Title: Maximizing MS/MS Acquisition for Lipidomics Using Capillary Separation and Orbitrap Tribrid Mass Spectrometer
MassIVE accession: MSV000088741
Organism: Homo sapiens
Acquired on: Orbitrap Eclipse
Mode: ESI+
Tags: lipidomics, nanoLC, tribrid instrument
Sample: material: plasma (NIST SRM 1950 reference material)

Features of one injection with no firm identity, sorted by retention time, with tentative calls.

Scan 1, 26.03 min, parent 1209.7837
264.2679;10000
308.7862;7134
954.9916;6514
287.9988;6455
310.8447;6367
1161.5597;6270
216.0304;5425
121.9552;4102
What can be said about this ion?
Tentative composition C61H113N2O21+. Much of the strong signal is not assigned to this ion.

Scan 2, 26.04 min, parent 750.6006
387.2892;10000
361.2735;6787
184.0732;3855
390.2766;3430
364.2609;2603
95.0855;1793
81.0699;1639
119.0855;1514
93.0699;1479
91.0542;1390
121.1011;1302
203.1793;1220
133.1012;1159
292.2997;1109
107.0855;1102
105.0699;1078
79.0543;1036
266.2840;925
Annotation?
Formula candidates: C41H85NO8P+ 0.74; C48H80NO5+ 0.15. The first would be C41H84NO8P as [M+H]+. Under C41H85NO8P+: peaks explained: 387.2892 C25H39O3+, 364.2609 C18H39NO4P+, 361.2735 C23H37O3+, 292.2997 C20H38N+, 266.2840 C18H36N+, 203.1793 C15H23+, 184.0732 C5H15NO4P+, 133.1012 C10H13+, 121.1011 C9H13+, 119.0855 C9H11+, 107.0855 C8H11+, 105.0699 C8H9+, 95.0855 C7H11+, 93.0699 C7H9+, 91.0542 C7H7+, 81.0699 C6H9+, 79.0543 C6H7+.

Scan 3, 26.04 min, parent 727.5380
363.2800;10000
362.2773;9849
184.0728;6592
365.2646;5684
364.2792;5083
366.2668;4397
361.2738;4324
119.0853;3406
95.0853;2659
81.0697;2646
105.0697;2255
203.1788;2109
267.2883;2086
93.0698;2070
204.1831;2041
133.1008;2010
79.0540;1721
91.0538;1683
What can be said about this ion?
Fragments with one fitting formula: 133.1008 C10H13+, 119.0853 C9H11+, 105.0697 C8H9+, 95.0853 C7H11+, 93.0698 C7H9+, 91.0538 C7H7+, 81.0697 C6H9+, 79.0540 C6H7+.

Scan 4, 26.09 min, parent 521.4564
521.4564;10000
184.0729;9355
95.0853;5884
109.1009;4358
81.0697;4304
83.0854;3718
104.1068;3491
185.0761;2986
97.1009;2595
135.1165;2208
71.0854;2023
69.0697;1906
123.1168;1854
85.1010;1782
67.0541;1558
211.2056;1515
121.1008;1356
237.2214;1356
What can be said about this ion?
Fragments with one fitting formula: 135.1165 C10H15+, 123.1168 C9H15+, 121.1008 C9H13+, 109.1009 C8H13+, 104.1068 C5H14NO+, 97.1009 C7H13+, 95.0853 C7H11+, 85.1010 C6H13+, 83.0854 C6H11+, 81.0697 C6H9+, 71.0854 C5H11+, 69.0697 C5H9+, 67.0541 C5H7+.

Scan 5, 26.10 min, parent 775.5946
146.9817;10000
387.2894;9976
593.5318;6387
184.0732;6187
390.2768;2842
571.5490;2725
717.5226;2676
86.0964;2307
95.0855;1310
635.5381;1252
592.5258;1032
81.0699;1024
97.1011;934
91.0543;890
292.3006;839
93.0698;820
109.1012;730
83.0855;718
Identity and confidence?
Tentative composition C42H84N2O8P+. This scan alone may not settle the call.
Peak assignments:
- m/z 635.5381 C39H74NO3P+•
- m/z 387.2894 C25H39O3+
- m/z 184.0732 C5H15NO4P+
- m/z 109.1012 C8H13+
- m/z 97.1011 C7H13+
- m/z 95.0855 C7H11+
- m/z 93.0698 C7H9+
- m/z 91.0543 C7H7+
- m/z 86.0964 C5H12N+
- m/z 83.0855 C6H11+
- m/z 81.0699 C6H9+

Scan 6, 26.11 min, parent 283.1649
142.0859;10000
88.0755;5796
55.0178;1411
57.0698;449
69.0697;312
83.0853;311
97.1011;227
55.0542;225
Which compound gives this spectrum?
Tentative composition C14H23N2O4+.
Peak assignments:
- m/z 142.0859 C7H12NO2+
- m/z 88.0755 C4H10NO+
- m/z 57.0698 C4H9+
- m/z 55.0178 C3H3O+

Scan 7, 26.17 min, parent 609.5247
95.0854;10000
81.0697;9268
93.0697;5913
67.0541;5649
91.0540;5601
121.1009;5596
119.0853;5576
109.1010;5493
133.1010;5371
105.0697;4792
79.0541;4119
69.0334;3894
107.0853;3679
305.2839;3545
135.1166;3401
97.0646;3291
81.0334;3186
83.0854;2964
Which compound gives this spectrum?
Formula candidates: C41H69O3+ 0.89. The first would be C41H68O3 as [M+H]+. Under C41H69O3+: assigned ions: 305.2839 C21H37O+, 135.1166 C10H15+, 133.1010 C10H13+, 121.1009 C9H13+, 119.0853 C9H11+, 109.1010 C8H13+, 107.0853 C8H11+, 105.0697 C8H9+, 97.0646 C6H9O+, 95.0854 C7H11+, 93.0697 C7H9+, 91.0540 C7H7+, 83.0854 C6H11+, 81.0697 C6H9+, 81.0334 C5H5O+, 79.0541 C6H7+, 69.0334 C4H5O+, 67.0541 C5H7+.

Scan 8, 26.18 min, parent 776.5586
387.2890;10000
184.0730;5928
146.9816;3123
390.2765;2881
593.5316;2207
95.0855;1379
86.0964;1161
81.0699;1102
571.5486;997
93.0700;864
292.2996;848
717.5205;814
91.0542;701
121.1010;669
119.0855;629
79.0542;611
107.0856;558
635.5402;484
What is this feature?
C45H79NO7P+; most likely C45H78NO7P as [M+H]+. No structure assigned. Likely class: Glycerophospholipids.
Peak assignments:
- m/z 717.5205 C43H74O6P+ (C2H5NO lost)
- m/z 635.5402 C43H71O3+
- m/z 390.2765 C20H41NO4P+
- m/z 387.2890 C25H39O3+
- m/z 292.2996 C20H38N+
- m/z 184.0730 C5H15NO4P+
- m/z 121.1010 C9H13+
- m/z 119.0855 C9H11+
- m/z 107.0856 C8H11+
- m/z 95.0855 C7H11+
- m/z 93.0700 C7H9+
- m/z 91.0542 C7H7+
- m/z 86.0964 C5H12N+
- m/z 81.0699 C6H9+
- m/z 79.0542 C6H7+

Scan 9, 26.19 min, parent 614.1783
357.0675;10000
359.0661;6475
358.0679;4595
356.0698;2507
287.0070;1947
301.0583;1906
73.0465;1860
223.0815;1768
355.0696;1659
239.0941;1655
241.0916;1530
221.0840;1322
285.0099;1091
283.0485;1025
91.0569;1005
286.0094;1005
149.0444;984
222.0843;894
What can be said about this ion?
Fragments with one fitting formula: 149.0444 C5H9O5+.

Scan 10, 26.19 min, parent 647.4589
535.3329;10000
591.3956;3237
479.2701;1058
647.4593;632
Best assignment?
Likely Irgafos 168, CC(C)(C)c1ccc(OP(Oc2ccc(C(C)(C)C)cc2C(C)(C)C)Oc2ccc(C(C)(C)C)cc2C(C)(C)C)c(C(C)(C)C)c1 or a close isomer (C42H63O3P, [M+H]+). Likely class: Benzene and substituted derivatives.
Peak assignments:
- m/z 647.4593 precursor
- m/z 591.3956 C38H56O3P+ (C4H8 lost)
- m/z 535.3329 C34H48O3P+
- m/z 479.2701 C30H40O3P+
Structure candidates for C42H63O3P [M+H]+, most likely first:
- Irgafos 168, CC(C)(C)c1ccc(OP(Oc2ccc(C(C)(C)C)cc2C(C)(C)C)Oc2ccc(C(C)(C)C)cc2C(C)(C)C)c(C(C)(C)C)c1, p=41%
- not listed, p=59%

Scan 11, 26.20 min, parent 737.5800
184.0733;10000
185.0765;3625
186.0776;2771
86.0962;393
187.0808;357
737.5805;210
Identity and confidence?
Formula candidates: C39H82N2O8P+ 0.69. The first would be C39H81N2O8P as [M+H]+.

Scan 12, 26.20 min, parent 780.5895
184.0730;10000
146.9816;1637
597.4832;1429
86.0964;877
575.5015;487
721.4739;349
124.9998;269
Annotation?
Tentative composition C45H83NO7P+.
Peak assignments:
- m/z 597.4832 C32H70O7P+
- m/z 575.5015 C37H67O4+
- m/z 184.0730 C5H15NO4P+
- m/z 86.0964 C5H12N+

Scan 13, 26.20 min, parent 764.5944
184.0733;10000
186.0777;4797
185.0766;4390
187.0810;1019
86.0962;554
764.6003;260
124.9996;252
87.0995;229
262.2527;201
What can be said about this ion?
Tentative composition C45H83NO6P+. This ion alone may not settle the call.

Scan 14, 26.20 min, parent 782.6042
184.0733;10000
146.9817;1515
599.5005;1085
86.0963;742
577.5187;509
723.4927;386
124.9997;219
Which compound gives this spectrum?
Tentative composition C45H85NO7P+. This scan alone may not settle the call.
Peak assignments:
- m/z 599.5005 C39H67O4+
- m/z 577.5187 C37H69O4+
- m/z 184.0733 C5H15NO4P+
- m/z 86.0963 C5H12N+

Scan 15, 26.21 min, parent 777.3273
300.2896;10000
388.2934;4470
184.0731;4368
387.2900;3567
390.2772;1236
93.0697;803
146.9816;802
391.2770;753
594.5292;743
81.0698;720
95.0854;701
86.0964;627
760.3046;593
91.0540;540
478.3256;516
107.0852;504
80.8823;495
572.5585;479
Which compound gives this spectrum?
Fragments with one fitting formula: 107.0852 C8H11+, 95.0854 C7H11+, 93.0697 C7H9+, 91.0540 C7H7+, 86.0964 C5H12N+, 81.0698 C6H9+.
